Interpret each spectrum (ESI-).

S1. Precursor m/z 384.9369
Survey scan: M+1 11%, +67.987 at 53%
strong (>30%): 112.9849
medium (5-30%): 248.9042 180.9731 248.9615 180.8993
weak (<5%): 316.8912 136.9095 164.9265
Reads as inorganic or metal-containing ion. RT 6.0 min. Energy setting: 25.

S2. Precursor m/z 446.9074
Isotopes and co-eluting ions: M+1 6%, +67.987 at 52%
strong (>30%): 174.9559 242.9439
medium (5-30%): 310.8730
Reads as inorganic or metal-containing ion. RT 6.0 min. Energy setting: 25.

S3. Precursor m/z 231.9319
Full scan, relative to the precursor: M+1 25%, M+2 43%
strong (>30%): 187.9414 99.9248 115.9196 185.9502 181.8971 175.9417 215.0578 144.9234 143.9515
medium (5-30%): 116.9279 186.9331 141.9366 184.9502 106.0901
Reads as inorganic or metal-containing ion. RT 6.0 min. Energy setting: 25.

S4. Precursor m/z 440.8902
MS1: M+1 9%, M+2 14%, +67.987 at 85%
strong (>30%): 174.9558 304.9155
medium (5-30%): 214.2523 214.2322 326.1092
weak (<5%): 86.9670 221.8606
Reads as inorganic or metal-containing ion. A better scan would help confirm this. RT 6.0 min. Energy setting: 25.

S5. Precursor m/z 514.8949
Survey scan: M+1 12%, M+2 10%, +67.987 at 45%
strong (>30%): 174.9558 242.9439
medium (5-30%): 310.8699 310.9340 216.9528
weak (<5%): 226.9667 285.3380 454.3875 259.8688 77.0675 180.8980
Reads as inorganic or metal-containing ion. RT 6.1 min. Energy setting: 25.

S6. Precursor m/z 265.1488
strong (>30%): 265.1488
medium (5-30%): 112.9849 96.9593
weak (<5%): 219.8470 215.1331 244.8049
Tentative composition C12H25O4S-. RT 6.1 min. Energy setting: 25.

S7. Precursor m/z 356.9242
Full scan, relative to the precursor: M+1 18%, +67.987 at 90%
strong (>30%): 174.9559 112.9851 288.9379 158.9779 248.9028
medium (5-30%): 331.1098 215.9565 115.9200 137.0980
Reads as inorganic or metal-containing ion. RT 6.0 min. Energy setting: 25.

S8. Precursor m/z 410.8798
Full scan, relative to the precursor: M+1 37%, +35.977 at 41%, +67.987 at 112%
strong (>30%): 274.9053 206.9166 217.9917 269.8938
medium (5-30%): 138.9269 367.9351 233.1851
Reads as inorganic or metal-containing ion. RT 6.1 min. Energy setting: 25.

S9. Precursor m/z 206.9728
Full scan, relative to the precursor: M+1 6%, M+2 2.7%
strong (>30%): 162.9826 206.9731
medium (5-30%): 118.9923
Reads as inorganic or metal-containing ion. A better scan would help confirm this. RT 6.1 min. Energy setting: 25.

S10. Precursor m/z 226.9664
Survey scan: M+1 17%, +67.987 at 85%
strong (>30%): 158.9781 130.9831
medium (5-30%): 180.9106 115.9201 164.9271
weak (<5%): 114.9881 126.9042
Reads as inorganic or metal-containing ion. RT 6.1 min. Energy setting: 25.

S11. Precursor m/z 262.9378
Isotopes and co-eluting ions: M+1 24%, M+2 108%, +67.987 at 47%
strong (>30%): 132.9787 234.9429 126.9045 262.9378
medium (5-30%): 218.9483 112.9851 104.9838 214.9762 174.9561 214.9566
Reads as inorganic or metal-containing ion. RT 6.1 min. Energy setting: 25.

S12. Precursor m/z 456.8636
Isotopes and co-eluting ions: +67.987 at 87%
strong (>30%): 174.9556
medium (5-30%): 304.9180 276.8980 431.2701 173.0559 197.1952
Reads as inorganic or metal-containing ion. RT 6.0 min. Energy setting: 25.

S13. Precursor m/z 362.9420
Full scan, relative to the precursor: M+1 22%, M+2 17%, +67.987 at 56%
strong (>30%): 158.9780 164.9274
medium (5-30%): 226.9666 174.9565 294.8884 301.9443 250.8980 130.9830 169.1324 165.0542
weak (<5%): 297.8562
Reads as inorganic or metal-containing ion. RT 6.0 min. Energy setting: 25.

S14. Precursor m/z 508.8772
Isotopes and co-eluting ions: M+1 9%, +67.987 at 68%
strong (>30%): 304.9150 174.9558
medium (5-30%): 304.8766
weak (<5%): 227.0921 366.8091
Reads as inorganic or metal-containing ion. A better scan would help confirm this. RT 6.0 min. Energy setting: 25.

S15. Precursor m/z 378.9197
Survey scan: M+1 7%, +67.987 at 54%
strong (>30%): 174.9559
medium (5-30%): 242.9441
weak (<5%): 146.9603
Reads as inorganic or metal-containing ion. RT 6.0 min. Energy setting: 25.

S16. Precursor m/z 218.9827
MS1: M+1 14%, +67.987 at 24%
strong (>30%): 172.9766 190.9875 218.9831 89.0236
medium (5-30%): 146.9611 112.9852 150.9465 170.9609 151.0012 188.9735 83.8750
Reads as inorganic or metal-containing ion. RT 6.1 min. Energy setting: 25.

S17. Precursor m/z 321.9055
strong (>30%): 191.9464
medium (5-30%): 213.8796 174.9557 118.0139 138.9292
Reads as inorganic or metal-containing ion. RT 6.0 min. Energy setting: 25.

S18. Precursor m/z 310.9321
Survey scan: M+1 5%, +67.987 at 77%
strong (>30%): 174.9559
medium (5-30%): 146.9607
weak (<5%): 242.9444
Reads as inorganic or metal-containing ion. RT 6.0 min. Energy setting: 25.

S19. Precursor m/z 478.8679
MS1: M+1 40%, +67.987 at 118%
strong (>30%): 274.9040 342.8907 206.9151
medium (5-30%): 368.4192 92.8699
Reads as inorganic or metal-containing ion. RT 6.0 min. Energy setting: 25.

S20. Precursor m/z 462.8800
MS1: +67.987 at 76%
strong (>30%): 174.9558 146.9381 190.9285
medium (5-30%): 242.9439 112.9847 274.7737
Reads as inorganic or metal-containing ion. RT 6.0 min. Energy setting: 25.

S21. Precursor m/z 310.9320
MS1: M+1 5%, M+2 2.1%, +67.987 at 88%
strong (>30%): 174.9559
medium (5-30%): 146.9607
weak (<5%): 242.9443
Reads as inorganic or metal-containing ion. RT 6.1 min. Energy setting: 25.

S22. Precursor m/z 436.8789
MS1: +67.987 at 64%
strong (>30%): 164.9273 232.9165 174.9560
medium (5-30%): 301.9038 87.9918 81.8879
Reads as inorganic or metal-containing ion. RT 6.1 min. Energy setting: 25.

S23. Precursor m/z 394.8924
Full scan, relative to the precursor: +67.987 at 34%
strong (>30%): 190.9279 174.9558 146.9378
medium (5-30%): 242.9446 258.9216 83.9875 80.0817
Reads as inorganic or metal-containing ion. RT 6.1 min. Energy setting: 25.

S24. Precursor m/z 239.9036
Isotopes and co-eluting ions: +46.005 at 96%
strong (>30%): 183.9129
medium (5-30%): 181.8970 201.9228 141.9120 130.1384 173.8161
Reads as inorganic or metal-containing ion. RT 6.1 min. Energy setting: 25.

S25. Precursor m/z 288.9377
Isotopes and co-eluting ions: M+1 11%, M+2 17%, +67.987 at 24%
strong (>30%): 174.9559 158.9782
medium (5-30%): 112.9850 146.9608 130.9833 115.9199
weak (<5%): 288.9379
Reads as inorganic or metal-containing ion. RT 6.0 min. Energy setting: 25.

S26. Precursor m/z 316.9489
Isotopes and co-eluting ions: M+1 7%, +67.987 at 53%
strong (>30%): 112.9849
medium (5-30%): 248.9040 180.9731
Reads as inorganic or metal-containing ion. RT 6.1 min. Energy setting: 25.

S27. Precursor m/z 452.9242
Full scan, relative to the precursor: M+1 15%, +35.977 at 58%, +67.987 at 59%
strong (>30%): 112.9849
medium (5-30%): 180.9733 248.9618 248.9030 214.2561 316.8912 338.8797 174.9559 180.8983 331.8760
Reads as inorganic or metal-containing ion. RT 6.0 min. Energy setting: 25.

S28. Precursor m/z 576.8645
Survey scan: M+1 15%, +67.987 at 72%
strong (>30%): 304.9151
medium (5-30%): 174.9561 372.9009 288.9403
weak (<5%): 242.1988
Reads as inorganic or metal-containing ion. RT 6.1 min. Energy setting: 25.

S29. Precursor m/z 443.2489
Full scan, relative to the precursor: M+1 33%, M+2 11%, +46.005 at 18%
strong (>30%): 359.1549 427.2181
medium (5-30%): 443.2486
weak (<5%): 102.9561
Tentative formulas, best first: C23H39O6S- (78% of fragment height). RT 6.0 min. Energy setting: 25.

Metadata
Organism: Homo sapiens
MS platform: ABI Sciex 6600 TripleTOF
Sample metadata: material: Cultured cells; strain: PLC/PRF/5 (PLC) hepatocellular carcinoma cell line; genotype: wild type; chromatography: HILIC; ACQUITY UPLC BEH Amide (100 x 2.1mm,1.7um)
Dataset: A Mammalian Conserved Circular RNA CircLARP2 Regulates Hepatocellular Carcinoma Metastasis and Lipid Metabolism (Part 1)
